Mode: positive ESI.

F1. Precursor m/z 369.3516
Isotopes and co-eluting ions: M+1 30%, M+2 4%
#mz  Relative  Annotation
147.1170  999  C11H15+
127.1115  783
135.1167  761  C10H15+
162.1358  754
244.2140  701
161.1325  655  C12H17+
148.1201  618
81.0699  572  C6H9+
260.2450  498
288.2770  477
274.2607  476
95.0853  461  C7H11+
57.0698  456  C4H9+
123.1168  430  C9H15+
128.1152  406
109.1009  397  C8H13+
203.1794  397  C15H23+
136.1201  373
Interpretation: Tentative composition C27H45+. Class: Steroids and steroid derivatives. Possibly formed in the source. Elutes at 11.9 min. CE 23.

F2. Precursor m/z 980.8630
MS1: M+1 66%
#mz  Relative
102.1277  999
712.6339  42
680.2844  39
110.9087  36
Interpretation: Tentative composition C63H114NO6+. Elutes at 11.9 min. CE 23.

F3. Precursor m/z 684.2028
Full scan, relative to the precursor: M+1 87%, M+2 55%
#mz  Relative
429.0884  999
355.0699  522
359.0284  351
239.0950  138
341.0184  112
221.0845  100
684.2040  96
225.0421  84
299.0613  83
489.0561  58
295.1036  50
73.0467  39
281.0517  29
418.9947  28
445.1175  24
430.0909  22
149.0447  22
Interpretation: Likely siloxane background ion. Elutes at 11.9 min. CE 23.

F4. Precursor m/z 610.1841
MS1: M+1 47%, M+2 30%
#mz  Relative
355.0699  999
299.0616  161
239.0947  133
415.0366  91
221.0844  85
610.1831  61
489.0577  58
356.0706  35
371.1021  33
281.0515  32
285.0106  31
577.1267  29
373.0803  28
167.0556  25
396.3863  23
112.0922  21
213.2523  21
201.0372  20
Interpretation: Likely siloxane background ion. Elutes at 11.9 min. CE 23.

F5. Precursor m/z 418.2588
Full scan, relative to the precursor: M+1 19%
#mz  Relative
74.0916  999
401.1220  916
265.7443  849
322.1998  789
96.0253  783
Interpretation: Tentative composition C24H36NO5+. This ion alone may not settle the call. Some main peaks are unassigned, so the spectrum may be mixed. Elutes at 11.9 min. CE 23.

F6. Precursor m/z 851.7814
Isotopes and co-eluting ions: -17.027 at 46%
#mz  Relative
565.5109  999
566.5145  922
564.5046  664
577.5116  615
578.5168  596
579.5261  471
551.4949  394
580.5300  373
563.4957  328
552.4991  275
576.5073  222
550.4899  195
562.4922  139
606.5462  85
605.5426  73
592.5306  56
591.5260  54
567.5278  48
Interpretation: The ion is C52H103N2O6+. This ion alone may not settle the call. Elutes at 11.9 min. CE 23.

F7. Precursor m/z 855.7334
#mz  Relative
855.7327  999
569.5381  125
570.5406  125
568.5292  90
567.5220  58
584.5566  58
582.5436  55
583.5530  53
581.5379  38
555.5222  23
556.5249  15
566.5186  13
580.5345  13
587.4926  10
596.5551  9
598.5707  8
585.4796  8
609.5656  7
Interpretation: Tentative composition C53H98NaO6+. What was isolated is the M+2 isotope of that ion. The spectrum may be mixed. Elutes at 11.9 min. CE 23.

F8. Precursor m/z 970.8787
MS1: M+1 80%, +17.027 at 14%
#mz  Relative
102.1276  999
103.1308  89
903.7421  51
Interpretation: Tentative composition C62H116NO6+. Elutes at 11.9 min. CE 23.

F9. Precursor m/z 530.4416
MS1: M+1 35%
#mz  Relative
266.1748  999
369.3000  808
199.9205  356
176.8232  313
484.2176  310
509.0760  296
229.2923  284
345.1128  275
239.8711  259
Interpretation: Tentative composition C30H60NO6+. A better scan would help confirm this. Some main peaks are unassigned, so the spectrum may be mixed. Elutes at 11.9 min. CE 23.

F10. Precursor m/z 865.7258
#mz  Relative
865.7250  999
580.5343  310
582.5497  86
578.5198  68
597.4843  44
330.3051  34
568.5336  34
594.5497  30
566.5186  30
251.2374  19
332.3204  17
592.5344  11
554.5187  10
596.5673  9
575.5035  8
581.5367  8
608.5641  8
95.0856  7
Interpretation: The ion is C54H98NaO6+. This ion alone may not settle the call. The spectrum may be mixed. Elutes at 11.9 min. CE 23.

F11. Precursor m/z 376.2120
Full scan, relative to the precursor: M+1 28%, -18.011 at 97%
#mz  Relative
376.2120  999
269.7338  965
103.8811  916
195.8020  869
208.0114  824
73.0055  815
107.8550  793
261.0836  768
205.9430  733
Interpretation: Tentative composition C21H30NO5+. A better scan would help confirm this. Some main peaks are unassigned, so the spectrum may be mixed. Elutes at 11.9 min. CE 23.

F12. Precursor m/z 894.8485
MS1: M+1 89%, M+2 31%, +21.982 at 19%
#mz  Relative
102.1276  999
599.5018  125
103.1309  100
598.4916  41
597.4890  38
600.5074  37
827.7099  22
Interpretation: Tentative composition C56H112NO6+. Class: Glycerolipids. Elutes at 12.0 min. CE 23.

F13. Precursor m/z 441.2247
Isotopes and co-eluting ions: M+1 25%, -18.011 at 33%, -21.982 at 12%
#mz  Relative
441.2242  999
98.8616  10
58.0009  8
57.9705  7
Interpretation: Tentative composition C24H34NaO6+. This ion alone may not settle the call. Elutes at 12.0 min. CE 23.

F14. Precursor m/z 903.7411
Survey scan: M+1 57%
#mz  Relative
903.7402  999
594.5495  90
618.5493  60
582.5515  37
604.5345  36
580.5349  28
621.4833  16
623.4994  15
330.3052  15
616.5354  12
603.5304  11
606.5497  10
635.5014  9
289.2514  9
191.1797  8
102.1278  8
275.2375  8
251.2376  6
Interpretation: The ion is C57H100NaO6+. A better scan would help confirm this. Elutes at 12.0 min. CE 23.

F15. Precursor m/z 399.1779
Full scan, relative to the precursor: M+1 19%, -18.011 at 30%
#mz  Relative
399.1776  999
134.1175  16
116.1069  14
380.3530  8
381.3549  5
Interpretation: Tentative composition C21H28NaO6+. This ion alone may not settle the call. Elutes at 12.0 min. CE 23.

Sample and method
Species: Homo sapiens
MS platform: Thermo Orbitrap Exploris 240
Study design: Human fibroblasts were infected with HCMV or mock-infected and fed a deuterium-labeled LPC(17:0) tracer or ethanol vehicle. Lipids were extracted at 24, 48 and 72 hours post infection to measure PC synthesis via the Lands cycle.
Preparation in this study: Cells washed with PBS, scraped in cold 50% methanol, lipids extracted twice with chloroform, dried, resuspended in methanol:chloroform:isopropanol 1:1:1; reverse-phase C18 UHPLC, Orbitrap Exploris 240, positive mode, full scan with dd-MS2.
Strain: HFF-hTERT fibroblasts
Treatment: HCMV infection (TB40/E-GFP)
Time: 72 hours post infection
Material: cultured fibroblast cells
Study: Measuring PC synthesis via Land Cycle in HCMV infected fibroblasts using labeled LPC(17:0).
